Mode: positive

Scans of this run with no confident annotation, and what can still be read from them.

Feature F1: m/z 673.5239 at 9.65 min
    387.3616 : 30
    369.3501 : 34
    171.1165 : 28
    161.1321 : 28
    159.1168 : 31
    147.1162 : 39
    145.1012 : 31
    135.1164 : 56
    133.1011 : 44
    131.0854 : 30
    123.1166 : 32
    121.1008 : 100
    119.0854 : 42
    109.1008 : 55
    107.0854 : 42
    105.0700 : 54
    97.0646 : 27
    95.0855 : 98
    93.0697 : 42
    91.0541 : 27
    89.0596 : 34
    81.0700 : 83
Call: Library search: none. No confident formula. Small ions: 171.1165 C13H15+, 161.1321 C12H17+, 159.1168 C12H15+, 147.1162 C11H15+, 135.1164 C10H15+, 131.0854 C10H11+, 123.1166 C9H15+, 121.1008 C9H13+, 119.0854 C9H11+, 109.1008 C8H13+, 107.0854 C8H11+, 105.0700 C8H9+, 97.0646 C6H9O+, 95.0855 C7H11+, 93.0697 C7H9+, 91.0541 C7H7+, 89.0596 C4H9O2+, 81.0700 C6H9+.

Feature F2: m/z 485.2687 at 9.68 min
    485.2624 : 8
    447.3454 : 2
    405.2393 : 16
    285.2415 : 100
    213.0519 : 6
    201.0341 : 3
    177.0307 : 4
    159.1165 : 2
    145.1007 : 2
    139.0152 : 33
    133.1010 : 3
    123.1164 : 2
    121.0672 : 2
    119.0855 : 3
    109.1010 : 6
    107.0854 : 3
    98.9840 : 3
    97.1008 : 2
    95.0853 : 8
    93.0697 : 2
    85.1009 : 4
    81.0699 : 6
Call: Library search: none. No confident formula. Small ions: 109.1010 C8H13+, 95.0853 C7H11+, 81.0699 C6H9+.

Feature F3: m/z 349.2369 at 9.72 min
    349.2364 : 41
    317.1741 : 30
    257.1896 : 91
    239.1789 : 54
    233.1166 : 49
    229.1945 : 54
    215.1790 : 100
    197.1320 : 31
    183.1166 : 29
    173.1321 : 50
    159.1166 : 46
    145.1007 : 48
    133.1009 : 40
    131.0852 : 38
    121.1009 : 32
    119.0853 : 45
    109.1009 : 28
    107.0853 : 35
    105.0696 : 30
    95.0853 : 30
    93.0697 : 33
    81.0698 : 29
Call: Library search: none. No confident formula. Small ions: 173.1321 C13H17+, 159.1166 C12H15+, 131.0852 C10H11+, 121.1009 C9H13+, 119.0853 C9H11+, 109.1009 C8H13+, 107.0853 C8H11+, 105.0696 C8H9+, 95.0853 C7H11+, 93.0697 C7H9+, 81.0698 C6H9+.

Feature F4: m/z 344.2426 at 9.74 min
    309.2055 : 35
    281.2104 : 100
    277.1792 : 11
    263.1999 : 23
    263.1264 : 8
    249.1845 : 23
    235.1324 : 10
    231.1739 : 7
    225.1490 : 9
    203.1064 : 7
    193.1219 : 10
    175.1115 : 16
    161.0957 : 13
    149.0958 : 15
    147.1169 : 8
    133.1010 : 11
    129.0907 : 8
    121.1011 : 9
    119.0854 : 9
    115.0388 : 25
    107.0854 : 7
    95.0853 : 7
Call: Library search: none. No confident formula. Small ions: 147.1169 C11H15+, 129.0907 C7H13O2+, 121.1011 C9H13+, 119.0854 C9H11+, 115.0388 C5H7O3+, 107.0854 C8H11+, 95.0853 C7H11+.

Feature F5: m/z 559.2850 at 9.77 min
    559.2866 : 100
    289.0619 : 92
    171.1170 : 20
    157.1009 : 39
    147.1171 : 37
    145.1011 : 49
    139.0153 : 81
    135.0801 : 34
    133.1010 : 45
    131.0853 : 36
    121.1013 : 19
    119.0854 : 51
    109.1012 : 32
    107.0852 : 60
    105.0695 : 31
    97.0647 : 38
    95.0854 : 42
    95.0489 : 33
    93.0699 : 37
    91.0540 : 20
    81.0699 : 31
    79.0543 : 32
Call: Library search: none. No confident formula. Small ions: 171.1170 C13H15+, 157.1009 C12H13+, 135.0801 C9H11O+, 131.0853 C10H11+, 121.1013 C9H13+, 119.0854 C9H11+, 109.1012 C8H13+, 107.0852 C8H11+, 105.0695 C8H9+, 97.0647 C6H9O+, 95.0854 C7H11+, 95.0489 C6H7O+, 93.0699 C7H9+, 91.0540 C7H7+, 81.0699 C6H9+, 79.0543 C6H7+.

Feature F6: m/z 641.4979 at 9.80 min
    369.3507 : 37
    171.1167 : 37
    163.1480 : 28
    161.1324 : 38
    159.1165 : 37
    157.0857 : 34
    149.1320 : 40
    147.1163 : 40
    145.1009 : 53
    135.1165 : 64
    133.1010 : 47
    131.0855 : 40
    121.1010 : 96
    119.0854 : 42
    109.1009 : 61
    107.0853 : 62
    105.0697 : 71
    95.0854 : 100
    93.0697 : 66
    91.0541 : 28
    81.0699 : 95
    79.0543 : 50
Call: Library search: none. No confident formula. Small ions: 171.1167 C13H15+, 163.1480 C12H19+, 161.1324 C12H17+, 159.1165 C12H15+, 157.0857 C8H13O3+, 149.1320 C11H17+, 147.1163 C11H15+, 135.1165 C10H15+, 131.0855 C10H11+, 121.1010 C9H13+, 119.0854 C9H11+, 109.1009 C8H13+, 107.0853 C8H11+, 105.0697 C8H9+, 95.0854 C7H11+, 93.0697 C7H9+, 91.0541 C7H7+, 81.0699 C6H9+, 79.0543 C6H7+.

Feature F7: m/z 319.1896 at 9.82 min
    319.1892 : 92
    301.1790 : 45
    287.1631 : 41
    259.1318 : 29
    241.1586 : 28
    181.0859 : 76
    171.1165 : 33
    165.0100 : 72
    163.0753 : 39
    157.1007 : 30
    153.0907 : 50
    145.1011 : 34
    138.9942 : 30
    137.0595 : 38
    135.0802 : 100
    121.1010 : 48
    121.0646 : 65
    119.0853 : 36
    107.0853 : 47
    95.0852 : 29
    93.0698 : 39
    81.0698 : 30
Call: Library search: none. No confident formula. Small ions: 171.1165 C13H15+, 157.1007 C12H13+, 153.0907 C9H13O2+, 137.0595 C8H9O2+, 135.0802 C9H11O+, 121.1010 C9H13+, 121.0646 C8H9O+, 119.0853 C9H11+, 107.0853 C8H11+, 95.0852 C7H11+, 93.0698 C7H9+, 81.0698 C6H9+.

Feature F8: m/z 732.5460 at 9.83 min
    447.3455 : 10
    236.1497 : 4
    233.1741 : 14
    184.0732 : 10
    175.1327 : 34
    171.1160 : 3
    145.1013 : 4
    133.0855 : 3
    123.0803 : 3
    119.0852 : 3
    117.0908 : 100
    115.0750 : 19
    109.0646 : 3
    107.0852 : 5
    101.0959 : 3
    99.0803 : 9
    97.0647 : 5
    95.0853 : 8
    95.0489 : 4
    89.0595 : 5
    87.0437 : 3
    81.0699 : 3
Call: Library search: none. No confident formula. Small ions: 117.0908 C6H13O2+, 115.0750 C6H11O2+, 99.0803 C6H11O+, 95.0853 C7H11+.

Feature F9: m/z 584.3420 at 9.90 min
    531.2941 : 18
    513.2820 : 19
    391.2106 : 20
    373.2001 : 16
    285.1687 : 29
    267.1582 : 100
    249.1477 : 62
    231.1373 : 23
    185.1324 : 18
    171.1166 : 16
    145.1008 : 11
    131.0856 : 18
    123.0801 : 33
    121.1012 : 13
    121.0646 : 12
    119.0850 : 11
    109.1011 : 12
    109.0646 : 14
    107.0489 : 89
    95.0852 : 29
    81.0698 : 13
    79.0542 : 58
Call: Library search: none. No confident formula. Small ions: 171.1166 C13H15+, 131.0856 C10H11+, 123.0801 C8H11O+, 121.1012 C9H13+, 121.0646 C8H9O+, 119.0850 C9H11+, 109.1011 C8H13+, 109.0646 C7H9O+, 107.0489 C7H7O+, 95.0852 C7H11+, 81.0698 C6H9+, 79.0542 C6H7+.

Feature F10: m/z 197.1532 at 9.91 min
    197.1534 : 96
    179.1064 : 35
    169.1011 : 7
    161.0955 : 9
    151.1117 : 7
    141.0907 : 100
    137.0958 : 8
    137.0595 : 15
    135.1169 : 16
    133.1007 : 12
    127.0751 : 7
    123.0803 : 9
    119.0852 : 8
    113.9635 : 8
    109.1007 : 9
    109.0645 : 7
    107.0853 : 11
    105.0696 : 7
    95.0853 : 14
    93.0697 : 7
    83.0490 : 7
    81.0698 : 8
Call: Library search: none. No confident formula. Small ions: 151.1117 C10H15O+, 141.0907 C8H13O2+, 137.0958 C9H13O+, 135.1169 C10H15+, 127.0751 C7H11O2+, 123.0803 C8H11O+, 109.1007 C8H13+, 109.0645 C7H9O+, 107.0853 C8H11+, 95.0853 C7H11+, 93.0697 C7H9+, 83.0490 C5H7O+, 81.0698 C6H9+.

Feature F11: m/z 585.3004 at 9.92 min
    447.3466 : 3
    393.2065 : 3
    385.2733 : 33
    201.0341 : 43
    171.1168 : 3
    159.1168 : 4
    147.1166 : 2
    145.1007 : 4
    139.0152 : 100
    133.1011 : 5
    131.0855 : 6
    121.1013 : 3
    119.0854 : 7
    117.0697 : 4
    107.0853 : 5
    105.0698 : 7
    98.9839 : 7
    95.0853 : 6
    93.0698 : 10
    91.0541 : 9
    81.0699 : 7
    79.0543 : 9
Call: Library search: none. No confident formula. Small ions: 131.0855 C10H11+, 119.0854 C9H11+, 107.0853 C8H11+, 105.0698 C8H9+, 95.0853 C7H11+, 93.0698 C7H9+, 91.0541 C7H7+, 81.0699 C6H9+, 79.0543 C6H7+.

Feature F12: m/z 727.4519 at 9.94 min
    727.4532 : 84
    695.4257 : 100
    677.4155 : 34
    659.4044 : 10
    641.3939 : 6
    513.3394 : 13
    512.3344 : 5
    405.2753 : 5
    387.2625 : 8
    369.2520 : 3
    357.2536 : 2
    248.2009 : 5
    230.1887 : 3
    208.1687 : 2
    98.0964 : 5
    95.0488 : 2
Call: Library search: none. No confident formula.

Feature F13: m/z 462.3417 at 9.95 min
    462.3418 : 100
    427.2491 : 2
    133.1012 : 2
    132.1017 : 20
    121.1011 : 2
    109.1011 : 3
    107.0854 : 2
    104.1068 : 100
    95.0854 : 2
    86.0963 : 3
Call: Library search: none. No confident formula. Small ions: 132.1017 C6H14NO2+, 104.1068 C5H14NO+.

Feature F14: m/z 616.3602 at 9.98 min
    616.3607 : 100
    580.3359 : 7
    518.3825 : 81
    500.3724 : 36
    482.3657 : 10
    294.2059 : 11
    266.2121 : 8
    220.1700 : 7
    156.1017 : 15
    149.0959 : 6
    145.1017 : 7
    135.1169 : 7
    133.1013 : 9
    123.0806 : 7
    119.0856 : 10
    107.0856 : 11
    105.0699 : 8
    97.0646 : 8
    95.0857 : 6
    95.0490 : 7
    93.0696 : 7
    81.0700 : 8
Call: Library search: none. No confident formula. Small ions: 156.1017 C8H14NO2+, 149.0959 C10H13O+, 135.1169 C10H15+, 123.0806 C8H11O+, 119.0856 C9H11+, 107.0856 C8H11+, 105.0699 C8H9+, 97.0646 C6H9O+, 95.0857 C7H11+, 95.0490 C6H7O+, 93.0696 C7H9+, 81.0700 C6H9+.

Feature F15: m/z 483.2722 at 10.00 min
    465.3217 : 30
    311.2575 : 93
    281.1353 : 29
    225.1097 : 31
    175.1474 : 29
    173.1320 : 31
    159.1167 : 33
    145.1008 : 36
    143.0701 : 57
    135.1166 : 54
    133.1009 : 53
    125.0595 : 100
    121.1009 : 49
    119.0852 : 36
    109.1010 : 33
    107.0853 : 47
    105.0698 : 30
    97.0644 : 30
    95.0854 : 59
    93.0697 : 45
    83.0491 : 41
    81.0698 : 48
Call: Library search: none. No confident formula. Small ions: 173.1320 C13H17+, 159.1167 C12H15+, 143.0701 C7H11O3+, 135.1166 C10H15+, 125.0595 C7H9O2+, 121.1009 C9H13+, 119.0852 C9H11+, 109.1010 C8H13+, 107.0853 C8H11+, 105.0698 C8H9+, 97.0644 C6H9O+, 95.0854 C7H11+, 93.0697 C7H9+, 83.0491 C5H7O+, 81.0698 C6H9+.

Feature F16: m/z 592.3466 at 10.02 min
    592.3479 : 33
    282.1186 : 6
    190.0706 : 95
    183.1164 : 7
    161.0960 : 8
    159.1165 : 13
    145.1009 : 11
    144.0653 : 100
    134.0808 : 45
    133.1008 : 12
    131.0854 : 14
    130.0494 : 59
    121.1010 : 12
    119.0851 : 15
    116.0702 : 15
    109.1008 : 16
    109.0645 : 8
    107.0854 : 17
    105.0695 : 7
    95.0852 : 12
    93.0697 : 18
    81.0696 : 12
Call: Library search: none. No confident formula. Small ions: 159.1165 C12H15+, 144.0653 C6H10NO3+, 134.0808 C5H12NO3+, 131.0854 C10H11+, 130.0494 C5H8NO3+, 121.1010 C9H13+, 119.0851 C9H11+, 116.0702 C5H10NO2+, 109.1008 C8H13+, 109.0645 C7H9O+, 107.0854 C8H11+, 105.0695 C8H9+, 95.0852 C7H11+, 93.0697 C7H9+, 81.0696 C6H9+.

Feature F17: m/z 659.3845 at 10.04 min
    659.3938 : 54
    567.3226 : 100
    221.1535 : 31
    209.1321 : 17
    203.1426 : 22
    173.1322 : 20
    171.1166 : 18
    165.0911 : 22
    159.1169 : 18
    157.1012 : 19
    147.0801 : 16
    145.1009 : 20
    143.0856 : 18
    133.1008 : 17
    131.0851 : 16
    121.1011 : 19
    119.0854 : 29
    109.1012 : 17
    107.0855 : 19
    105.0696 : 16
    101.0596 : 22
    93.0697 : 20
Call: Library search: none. No confident formula. Small ions: 173.1322 C13H17+, 171.1166 C13H15+, 165.0911 C10H13O2+, 159.1169 C12H15+, 157.1012 C12H13+, 143.0856 C11H11+, 131.0851 C10H11+, 121.1011 C9H13+, 119.0854 C9H11+, 109.1012 C8H13+, 107.0855 C8H11+, 105.0696 C8H9+, 101.0596 C5H9O2+, 93.0697 C7H9+.

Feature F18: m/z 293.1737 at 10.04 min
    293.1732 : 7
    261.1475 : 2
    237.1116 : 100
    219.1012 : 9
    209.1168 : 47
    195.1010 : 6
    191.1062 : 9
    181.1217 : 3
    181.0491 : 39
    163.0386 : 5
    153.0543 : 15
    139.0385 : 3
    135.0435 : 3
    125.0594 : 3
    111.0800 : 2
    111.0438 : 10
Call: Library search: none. No confident formula. Small ions: 153.0543 C8H9O3+, 111.0438 C6H7O2+.

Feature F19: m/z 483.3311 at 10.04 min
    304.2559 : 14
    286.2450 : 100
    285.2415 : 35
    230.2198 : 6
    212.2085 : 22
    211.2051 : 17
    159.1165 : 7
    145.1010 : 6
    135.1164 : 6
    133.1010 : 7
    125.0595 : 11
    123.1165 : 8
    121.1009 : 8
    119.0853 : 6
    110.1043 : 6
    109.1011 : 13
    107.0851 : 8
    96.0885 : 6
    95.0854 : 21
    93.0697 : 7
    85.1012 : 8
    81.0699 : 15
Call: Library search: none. No confident formula. Small ions: 159.1165 C12H15+, 135.1164 C10H15+, 125.0595 C7H9O2+, 123.1165 C9H15+, 121.1009 C9H13+, 119.0853 C9H11+, 109.1011 C8H13+, 107.0851 C8H11+, 95.0854 C7H11+, 93.0697 C7H9+, 85.1012 C6H13+, 81.0699 C6H9+.

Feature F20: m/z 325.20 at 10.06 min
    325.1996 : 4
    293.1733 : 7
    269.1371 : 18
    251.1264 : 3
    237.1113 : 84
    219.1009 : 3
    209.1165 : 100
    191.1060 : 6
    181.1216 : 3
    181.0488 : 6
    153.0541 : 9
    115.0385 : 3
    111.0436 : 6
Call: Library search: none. No confident formula. Small ions: 153.0541 C8H9O3+, 111.0436 C6H7O2+.

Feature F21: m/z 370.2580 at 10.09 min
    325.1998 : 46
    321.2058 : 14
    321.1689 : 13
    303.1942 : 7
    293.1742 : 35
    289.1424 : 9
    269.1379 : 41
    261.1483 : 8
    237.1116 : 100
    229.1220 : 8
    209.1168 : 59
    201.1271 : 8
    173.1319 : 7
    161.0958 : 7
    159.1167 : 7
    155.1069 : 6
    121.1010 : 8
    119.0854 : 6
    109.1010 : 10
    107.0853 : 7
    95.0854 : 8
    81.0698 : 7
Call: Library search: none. No confident formula. Small ions: 159.1167 C12H15+, 155.1069 C9H15O2+, 121.1010 C9H13+, 119.0854 C9H11+, 109.1010 C8H13+, 107.0853 C8H11+, 95.0854 C7H11+, 81.0698 C6H9+.

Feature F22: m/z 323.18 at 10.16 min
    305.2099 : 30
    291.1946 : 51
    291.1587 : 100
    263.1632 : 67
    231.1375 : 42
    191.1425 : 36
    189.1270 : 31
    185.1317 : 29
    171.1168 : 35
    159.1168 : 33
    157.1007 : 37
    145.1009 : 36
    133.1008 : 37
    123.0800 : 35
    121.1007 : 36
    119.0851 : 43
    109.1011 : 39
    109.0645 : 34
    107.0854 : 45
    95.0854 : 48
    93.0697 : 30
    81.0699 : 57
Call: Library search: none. No confident formula. Small ions: 171.1168 C13H15+, 159.1168 C12H15+, 157.1007 C12H13+, 123.0800 C8H11O+, 121.1007 C9H13+, 119.0851 C9H11+, 109.1011 C8H13+, 109.0645 C7H9O+, 107.0854 C8H11+, 95.0854 C7H11+, 93.0697 C7H9+, 81.0699 C6H9+.
